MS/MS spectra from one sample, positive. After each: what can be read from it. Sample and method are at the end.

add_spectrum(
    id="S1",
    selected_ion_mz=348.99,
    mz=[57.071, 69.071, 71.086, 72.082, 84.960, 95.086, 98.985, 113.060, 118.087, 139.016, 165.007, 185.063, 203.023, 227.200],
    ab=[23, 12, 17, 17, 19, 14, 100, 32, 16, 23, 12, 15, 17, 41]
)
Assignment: Small ions: 118.087 C5H12NO2+, 113.060 C6H9O2+, 95.086 C7H11+, 72.082 C4H10N+, 71.086 C5H11+, 69.071 C5H9+, 57.071 C4H9+. Retention time: 21.2 min.

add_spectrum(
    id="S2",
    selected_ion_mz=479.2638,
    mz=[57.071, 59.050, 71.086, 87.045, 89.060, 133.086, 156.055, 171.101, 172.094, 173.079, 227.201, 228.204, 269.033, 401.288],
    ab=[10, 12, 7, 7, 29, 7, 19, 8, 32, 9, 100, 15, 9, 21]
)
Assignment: Small ions: 133.086 C6H13O3+, 89.060 C4H9O2+, 87.045 C4H7O2+, 71.086 C5H11+, 59.050 C3H7O+. Often a marker: 89.060 (polyethylene glycol unit); isomers are possible. Retention time: 21.3 min.

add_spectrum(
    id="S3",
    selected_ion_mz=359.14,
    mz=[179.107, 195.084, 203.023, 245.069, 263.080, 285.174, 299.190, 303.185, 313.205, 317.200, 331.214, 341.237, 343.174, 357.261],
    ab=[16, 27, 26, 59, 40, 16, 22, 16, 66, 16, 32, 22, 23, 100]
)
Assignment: No confident match or formula. Retention time: 21.1 min.

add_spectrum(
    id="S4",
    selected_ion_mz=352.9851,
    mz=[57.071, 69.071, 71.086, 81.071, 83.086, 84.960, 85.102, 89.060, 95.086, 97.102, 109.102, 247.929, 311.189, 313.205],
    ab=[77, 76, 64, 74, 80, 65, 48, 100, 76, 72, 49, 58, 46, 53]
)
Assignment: Small ions: 109.102 C8H13+, 97.102 C7H13+, 95.086 C7H11+, 89.060 C4H9O2+, 85.102 C6H13+, 83.086 C6H11+, 81.071 C6H9+, 71.086 C5H11+, 69.071 C5H9+. Often a marker: 89.060 (polyethylene glycol unit); isomers are possible. Retention time: 21.1 min.

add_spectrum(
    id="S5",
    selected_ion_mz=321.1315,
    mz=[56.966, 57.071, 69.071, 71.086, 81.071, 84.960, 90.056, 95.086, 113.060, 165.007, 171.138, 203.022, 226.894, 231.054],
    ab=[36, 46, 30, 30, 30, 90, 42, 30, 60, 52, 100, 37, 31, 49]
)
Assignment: Small ions: 113.060 C6H9O2+, 95.086 C7H11+, 90.056 C3H8NO2+, 81.071 C6H9+, 71.086 C5H11+, 69.071 C5H9+. Retention time: 21.0 min.

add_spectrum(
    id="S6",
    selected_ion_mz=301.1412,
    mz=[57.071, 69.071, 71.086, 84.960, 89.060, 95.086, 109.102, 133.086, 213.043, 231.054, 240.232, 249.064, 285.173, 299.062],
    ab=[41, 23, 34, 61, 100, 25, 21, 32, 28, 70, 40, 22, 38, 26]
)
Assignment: Small ions: 133.086 C6H13O3+, 109.102 C8H13+, 95.086 C7H11+, 89.060 C4H9O2+, 71.086 C5H11+, 69.071 C5H9+, 57.071 C4H9+. Often a marker: 133.086 (polyethylene glycol unit), 89.060 (polyethylene glycol unit); isomers are possible. Retention time: 21.0 min.

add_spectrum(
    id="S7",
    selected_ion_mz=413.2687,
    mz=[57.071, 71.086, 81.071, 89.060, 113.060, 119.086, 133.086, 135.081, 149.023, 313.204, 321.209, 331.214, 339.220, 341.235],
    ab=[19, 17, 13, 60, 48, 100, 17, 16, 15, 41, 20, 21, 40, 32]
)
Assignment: Small ions: 135.081 C9H11O+, 133.086 C6H13O3+, 119.086 C9H11+, 113.060 C6H9O2+, 89.060 C4H9O2+, 81.071 C6H9+, 71.086 C5H11+, 57.071 C4H9+. Often a marker: 133.086 (polyethylene glycol unit), 89.060 (polyethylene glycol unit); isomers are possible. Retention time: 21.1 min.

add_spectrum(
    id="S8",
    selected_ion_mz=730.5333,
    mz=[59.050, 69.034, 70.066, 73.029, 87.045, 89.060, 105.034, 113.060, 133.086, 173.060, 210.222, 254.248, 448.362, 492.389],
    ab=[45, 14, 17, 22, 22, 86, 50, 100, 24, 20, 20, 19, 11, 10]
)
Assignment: Small ions: 133.086 C6H13O3+, 113.060 C6H9O2+, 89.060 C4H9O2+, 87.045 C4H7O2+, 73.029 C3H5O2+, 70.066 C4H8N+, 69.034 C4H5O+, 59.050 C3H7O+. Often a marker: 133.086 (polyethylene glycol unit), 89.060 (polyethylene glycol unit), 70.066 (proline immonium); isomers are possible. Retention time: 21.2 min.

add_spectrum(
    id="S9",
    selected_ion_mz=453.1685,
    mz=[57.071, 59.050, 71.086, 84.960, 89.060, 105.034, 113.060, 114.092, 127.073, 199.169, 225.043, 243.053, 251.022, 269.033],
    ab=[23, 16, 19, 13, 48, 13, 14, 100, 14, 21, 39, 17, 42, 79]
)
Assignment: Small ions: 114.092 C6H12NO+, 113.060 C6H9O2+, 89.060 C4H9O2+, 71.086 C5H11+, 59.050 C3H7O+, 57.071 C4H9+. Often a marker: 89.060 (polyethylene glycol unit); isomers are possible. Retention time: 21.1 min.

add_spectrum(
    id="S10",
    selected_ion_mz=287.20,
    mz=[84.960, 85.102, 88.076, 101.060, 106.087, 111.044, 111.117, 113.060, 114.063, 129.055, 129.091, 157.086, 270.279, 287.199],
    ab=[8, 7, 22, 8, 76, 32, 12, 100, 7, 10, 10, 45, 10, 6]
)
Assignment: Small ions: 113.060 C6H9O2+, 111.117 C8H15+, 111.044 C6H7O2+, 101.060 C5H9O2+, 85.102 C6H13+. Retention time: 21.1 min.

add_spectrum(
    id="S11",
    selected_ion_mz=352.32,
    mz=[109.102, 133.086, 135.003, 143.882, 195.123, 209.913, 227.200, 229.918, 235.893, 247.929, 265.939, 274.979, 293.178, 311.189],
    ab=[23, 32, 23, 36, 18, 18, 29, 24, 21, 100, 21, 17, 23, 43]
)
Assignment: Small ions: 109.102 C8H13+. Retention time: 21.2 min.

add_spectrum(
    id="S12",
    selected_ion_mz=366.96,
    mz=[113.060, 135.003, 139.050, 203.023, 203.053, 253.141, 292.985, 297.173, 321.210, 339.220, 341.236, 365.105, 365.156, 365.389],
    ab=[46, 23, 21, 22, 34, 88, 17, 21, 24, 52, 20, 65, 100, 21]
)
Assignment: Small ions: 139.050 C6H7N2O2+, 113.060 C6H9O2+. Retention time: 21.1 min.

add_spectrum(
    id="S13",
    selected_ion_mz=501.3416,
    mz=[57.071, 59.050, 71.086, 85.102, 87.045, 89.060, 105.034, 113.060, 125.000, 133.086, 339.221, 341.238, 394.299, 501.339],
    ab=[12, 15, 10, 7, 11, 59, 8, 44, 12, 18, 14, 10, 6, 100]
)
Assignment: Small ions: 133.086 C6H13O3+, 113.060 C6H9O2+, 89.060 C4H9O2+, 87.045 C4H7O2+, 85.102 C6H13+, 71.086 C5H11+, 59.050 C3H7O+, 57.071 C4H9+. Often a marker: 133.086 (polyethylene glycol unit), 89.060 (polyethylene glycol unit); isomers are possible. Retention time: 21.1 min.

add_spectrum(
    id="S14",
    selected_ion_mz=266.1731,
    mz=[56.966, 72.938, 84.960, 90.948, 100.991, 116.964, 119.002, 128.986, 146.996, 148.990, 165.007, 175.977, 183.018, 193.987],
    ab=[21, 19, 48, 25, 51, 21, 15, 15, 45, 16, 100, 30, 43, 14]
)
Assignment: Not annotated. Retention time: 21.0 min.

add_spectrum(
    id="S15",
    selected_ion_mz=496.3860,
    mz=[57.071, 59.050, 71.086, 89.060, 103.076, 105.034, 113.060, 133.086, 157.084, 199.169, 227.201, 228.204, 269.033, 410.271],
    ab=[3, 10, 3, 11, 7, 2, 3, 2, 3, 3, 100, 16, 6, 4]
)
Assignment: Small ions: 103.076 C5H11O2+, 89.060 C4H9O2+, 59.050 C3H7O+. Retention time: 21.2 min.

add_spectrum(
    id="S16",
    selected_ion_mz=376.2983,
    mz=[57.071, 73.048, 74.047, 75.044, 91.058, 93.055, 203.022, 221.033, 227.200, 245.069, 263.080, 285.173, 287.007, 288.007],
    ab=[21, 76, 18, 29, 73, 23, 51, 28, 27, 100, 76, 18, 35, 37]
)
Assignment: Small ions: 93.055 C3H9O3+, 75.044 C3H7O2+, 57.071 C4H9+. Retention time: 21.1 min.

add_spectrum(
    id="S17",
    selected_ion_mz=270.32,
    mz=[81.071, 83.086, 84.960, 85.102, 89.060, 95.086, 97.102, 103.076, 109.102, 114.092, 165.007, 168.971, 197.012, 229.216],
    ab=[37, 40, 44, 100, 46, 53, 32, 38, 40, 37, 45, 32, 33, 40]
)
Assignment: No annotation. Retention time: 21.2 min.

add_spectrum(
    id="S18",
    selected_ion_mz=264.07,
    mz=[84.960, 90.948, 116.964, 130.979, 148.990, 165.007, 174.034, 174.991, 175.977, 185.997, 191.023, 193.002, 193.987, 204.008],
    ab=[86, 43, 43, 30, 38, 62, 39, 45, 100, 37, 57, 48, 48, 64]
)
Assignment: Likely iron adduct ion: FeC7H20N4OS+. Estimated probability 0.83. Retention time: 21.0 min.

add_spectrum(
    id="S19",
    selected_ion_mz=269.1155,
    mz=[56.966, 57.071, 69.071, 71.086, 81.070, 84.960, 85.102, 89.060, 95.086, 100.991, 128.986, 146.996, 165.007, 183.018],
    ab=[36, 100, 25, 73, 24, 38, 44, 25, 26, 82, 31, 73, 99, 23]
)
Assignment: Small ions: 95.086 C7H11+, 89.060 C4H9O2+, 85.102 C6H13+, 81.070 C6H9+, 71.086 C5H11+, 69.071 C5H9+, 57.071 C4H9+. Often a marker: 89.060 (polyethylene glycol unit); isomers are possible. Retention time: 21.2 min.

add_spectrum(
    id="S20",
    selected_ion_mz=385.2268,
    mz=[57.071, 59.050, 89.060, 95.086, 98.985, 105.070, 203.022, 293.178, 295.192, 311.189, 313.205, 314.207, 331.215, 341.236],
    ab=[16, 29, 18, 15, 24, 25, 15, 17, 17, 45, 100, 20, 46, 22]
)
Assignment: Small ions: 105.070 C8H9+, 95.086 C7H11+, 89.060 C4H9O2+, 59.050 C3H7O+. Often a marker: 89.060 (polyethylene glycol unit); isomers are possible. Retention time: 21.1 min.

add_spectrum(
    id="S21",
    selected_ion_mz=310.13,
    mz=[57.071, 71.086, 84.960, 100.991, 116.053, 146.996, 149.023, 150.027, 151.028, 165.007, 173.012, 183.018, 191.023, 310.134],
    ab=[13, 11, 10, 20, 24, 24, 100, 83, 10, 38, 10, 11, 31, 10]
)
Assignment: Small ions: 71.086 C5H11+. Retention time: 21.2 min.

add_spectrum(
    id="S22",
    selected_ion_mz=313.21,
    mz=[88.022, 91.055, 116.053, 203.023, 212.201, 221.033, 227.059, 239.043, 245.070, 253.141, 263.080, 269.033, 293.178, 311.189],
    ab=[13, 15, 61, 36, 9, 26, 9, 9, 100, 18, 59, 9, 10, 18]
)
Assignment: Small ions: 91.055 C7H7+. Retention time: 21.2 min.

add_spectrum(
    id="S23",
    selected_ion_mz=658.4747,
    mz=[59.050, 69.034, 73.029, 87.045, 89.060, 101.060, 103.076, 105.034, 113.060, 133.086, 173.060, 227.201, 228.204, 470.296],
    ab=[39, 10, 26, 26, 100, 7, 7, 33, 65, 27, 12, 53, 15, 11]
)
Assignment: Small ions: 133.086 C6H13O3+, 113.060 C6H9O2+, 103.076 C5H11O2+, 101.060 C5H9O2+, 89.060 C4H9O2+, 87.045 C4H7O2+, 73.029 C3H5O2+, 69.034 C4H5O+, 59.050 C3H7O+. Often a marker: 133.086 (polyethylene glycol unit), 89.060 (polyethylene glycol unit); isomers are possible. Retention time: 21.2 min.

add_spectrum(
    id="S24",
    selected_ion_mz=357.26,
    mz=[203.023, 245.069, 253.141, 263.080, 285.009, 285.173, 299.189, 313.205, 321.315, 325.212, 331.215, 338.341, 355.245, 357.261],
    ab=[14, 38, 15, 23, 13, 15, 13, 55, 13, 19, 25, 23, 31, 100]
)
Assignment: Unknown. Retention time: 21.3 min.

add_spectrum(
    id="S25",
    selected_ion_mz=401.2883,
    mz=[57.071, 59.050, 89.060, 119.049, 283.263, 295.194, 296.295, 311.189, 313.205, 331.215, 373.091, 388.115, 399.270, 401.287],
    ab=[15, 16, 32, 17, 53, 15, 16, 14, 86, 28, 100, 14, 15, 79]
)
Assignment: Small ions: 89.060 C4H9O2+, 59.050 C3H7O+. Often a marker: 89.060 (polyethylene glycol unit); isomers are possible. Retention time: 21.1 min.

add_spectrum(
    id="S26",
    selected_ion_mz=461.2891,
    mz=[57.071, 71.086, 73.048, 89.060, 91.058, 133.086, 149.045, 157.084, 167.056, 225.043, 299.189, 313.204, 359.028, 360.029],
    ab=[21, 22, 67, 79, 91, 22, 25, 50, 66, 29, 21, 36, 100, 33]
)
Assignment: Small ions: 149.045 C5H9O5+, 133.086 C6H13O3+, 89.060 C4H9O2+, 71.086 C5H11+. Often a marker: 133.086 (polyethylene glycol unit), 89.060 (polyethylene glycol unit); isomers are possible. Retention time: 21.3 min.

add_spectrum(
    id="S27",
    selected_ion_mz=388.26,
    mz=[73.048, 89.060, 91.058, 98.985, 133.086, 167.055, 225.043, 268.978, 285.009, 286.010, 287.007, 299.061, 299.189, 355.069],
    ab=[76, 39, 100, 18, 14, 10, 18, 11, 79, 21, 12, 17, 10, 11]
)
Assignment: Likely siloxane background ion. Estimated probability 0.95. Retention time: 21.1 min.

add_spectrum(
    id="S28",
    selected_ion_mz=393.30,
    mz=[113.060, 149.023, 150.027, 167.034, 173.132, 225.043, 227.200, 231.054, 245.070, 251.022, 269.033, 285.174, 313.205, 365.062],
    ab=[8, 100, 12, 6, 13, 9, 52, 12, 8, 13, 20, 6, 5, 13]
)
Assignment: Small ions: 113.060 C6H9O2+. Retention time: 21.3 min.

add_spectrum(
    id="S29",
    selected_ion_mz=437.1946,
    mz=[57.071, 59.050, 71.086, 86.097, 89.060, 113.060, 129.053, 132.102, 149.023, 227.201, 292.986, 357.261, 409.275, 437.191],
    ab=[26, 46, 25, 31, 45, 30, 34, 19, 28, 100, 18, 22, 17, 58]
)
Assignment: Small ions: 132.102 C6H14NO2+, 113.060 C6H9O2+, 89.060 C4H9O2+, 86.097 C5H12N+, 71.086 C5H11+, 59.050 C3H7O+. Often a marker: 89.060 (polyethylene glycol unit), 86.097 (leucine or isoleucine immonium); isomers are possible. Retention time: 21.2 min.

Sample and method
Organism or sample type: Theonella swinhoei
MS platform: Q Exactive
Preparation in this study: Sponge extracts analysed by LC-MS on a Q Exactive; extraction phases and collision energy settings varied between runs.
Study: Theonella swinhoei (white chemotype)
MassIVE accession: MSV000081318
